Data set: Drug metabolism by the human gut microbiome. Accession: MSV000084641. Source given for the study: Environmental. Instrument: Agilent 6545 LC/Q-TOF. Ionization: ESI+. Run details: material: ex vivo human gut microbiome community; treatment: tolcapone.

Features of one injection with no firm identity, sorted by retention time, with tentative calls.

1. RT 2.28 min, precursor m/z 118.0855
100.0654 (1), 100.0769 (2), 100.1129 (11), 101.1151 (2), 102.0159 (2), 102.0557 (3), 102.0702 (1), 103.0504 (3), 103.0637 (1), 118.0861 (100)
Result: Ion formula probably C5H12NO2+.

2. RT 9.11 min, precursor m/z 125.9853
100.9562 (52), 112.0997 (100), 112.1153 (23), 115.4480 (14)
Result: Reads as inorganic or metal-containing ion. A better scan would help confirm this. (p = 0.74)

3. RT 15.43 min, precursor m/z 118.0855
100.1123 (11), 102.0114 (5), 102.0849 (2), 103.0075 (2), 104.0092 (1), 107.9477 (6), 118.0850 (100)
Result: Ion formula probably C5H12NO2+. A better scan would help confirm this.

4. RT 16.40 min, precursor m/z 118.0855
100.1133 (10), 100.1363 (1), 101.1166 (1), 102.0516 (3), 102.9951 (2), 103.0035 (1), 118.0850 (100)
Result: Ion formula probably C5H12NO2+. A better scan would help confirm this.
